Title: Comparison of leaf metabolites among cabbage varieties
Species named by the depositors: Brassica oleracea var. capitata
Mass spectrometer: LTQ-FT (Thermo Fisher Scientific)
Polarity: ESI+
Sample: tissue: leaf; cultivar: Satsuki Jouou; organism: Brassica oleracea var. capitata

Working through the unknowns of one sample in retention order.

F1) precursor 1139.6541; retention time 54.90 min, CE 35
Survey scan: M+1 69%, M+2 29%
1010.5571 43
1053.6260 30
1081.5728 999 C56H82KN8O11+ loss of C4H10
1082.6979 22
1111.5867 23
1121.6014 389
[M+K]+ of C60H92N8O11; a weak lead is Aureobasidin A, CCC(C)C1NC(=O)C2CCCN2C(=O)C(Cc2ccccc2)N(C)C(=O)C(Cc2ccccc2)NC(=O)C(C(C)C)N(C)C(=O)C(C(C)CC)OC(=O)C(C(C)(C)O)N(C)C(=O)C(CC(C)C)NC(=O)C(C(C)C)N(C)C1=O or something close to it. Another ion of the same compound would help confirm this.

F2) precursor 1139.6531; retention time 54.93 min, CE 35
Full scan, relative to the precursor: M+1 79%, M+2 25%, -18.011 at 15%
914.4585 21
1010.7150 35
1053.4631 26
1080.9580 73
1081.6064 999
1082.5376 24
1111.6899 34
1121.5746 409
[M+K]+ of C60H92N8O11; a weak lead is Aureobasidin A, CCC(C)C1NC(=O)C2CCCN2C(=O)C(Cc2ccccc2)N(C)C(=O)C(Cc2ccccc2)NC(=O)C(C(C)C)N(C)C(=O)C(C(C)CC)OC(=O)C(C(C)(C)O)N(C)C(=O)C(CC(C)C)NC(=O)C(C(C)C)N(C)C1=O or something close to it. Another ion of the same compound would help confirm this.

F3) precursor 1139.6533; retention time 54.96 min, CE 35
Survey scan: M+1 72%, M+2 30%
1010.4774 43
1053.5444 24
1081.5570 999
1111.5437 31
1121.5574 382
Ion formula probably C60H92KN8O11+. Another ion of the same compound would help confirm this. Some main peaks are unassigned, so the spectrum may be mixed.

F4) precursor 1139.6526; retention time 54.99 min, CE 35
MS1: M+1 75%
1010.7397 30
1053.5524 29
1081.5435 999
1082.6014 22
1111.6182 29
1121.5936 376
Ion formula probably C60H92KN8O11+. Another ion of the same compound would help confirm this. Some main peaks are unassigned, so the spectrum may be mixed.

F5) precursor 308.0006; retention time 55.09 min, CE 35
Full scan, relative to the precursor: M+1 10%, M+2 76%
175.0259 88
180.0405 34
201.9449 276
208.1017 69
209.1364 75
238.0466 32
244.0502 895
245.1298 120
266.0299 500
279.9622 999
Likely inorganic or metal-containing ion. A better scan would help confirm this.

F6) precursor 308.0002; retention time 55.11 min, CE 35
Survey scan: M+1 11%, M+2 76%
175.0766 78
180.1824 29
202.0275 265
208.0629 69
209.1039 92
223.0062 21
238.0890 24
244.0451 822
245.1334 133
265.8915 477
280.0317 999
Likely inorganic or metal-containing ion. A better scan would help confirm this.

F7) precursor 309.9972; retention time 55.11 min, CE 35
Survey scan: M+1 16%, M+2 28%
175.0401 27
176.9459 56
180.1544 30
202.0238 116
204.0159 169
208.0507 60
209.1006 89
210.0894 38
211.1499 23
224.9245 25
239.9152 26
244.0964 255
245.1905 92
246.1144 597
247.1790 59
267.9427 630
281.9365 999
Likely inorganic or metal-containing ion. A better scan would help confirm this.

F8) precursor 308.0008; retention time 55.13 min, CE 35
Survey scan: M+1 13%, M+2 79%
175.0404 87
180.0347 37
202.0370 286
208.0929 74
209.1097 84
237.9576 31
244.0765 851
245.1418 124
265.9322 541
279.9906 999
Likely inorganic or metal-containing ion. A better scan would help confirm this.

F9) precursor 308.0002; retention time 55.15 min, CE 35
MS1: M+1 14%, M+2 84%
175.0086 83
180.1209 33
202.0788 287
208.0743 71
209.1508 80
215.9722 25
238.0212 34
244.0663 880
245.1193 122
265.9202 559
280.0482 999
Likely inorganic or metal-containing ion. A better scan would help confirm this.

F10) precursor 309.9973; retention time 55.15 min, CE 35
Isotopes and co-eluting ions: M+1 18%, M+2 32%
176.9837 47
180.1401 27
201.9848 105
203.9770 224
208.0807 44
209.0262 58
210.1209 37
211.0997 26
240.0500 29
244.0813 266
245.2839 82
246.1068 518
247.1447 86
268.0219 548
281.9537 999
Likely inorganic or metal-containing ion. A better scan would help confirm this.

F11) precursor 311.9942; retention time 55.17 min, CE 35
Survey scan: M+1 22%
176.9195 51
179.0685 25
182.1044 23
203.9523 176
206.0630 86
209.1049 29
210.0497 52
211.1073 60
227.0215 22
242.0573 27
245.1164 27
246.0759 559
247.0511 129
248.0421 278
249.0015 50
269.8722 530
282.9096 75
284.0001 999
Likely inorganic or metal-containing ion. A better scan would help confirm this.

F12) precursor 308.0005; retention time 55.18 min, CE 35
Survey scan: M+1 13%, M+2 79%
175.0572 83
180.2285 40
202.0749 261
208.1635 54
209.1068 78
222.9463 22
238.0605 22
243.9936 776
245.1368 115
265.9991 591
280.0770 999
Likely inorganic or metal-containing ion. A better scan would help confirm this.

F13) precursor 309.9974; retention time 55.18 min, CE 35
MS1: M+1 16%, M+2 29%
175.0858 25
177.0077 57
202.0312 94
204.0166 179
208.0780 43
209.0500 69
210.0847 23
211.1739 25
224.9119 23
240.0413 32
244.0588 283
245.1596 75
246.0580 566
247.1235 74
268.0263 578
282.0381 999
Likely inorganic or metal-containing ion. A better scan would help confirm this.

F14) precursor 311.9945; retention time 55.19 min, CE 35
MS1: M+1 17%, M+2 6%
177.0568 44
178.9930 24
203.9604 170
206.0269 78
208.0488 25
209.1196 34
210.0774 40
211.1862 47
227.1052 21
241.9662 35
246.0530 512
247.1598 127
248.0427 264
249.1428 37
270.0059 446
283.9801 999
Likely inorganic or metal-containing ion. A better scan would help confirm this.

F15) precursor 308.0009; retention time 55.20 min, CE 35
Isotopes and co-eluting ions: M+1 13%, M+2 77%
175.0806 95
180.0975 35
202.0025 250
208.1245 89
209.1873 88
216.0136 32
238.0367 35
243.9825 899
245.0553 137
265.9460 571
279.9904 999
Likely inorganic or metal-containing ion. A better scan would help confirm this.
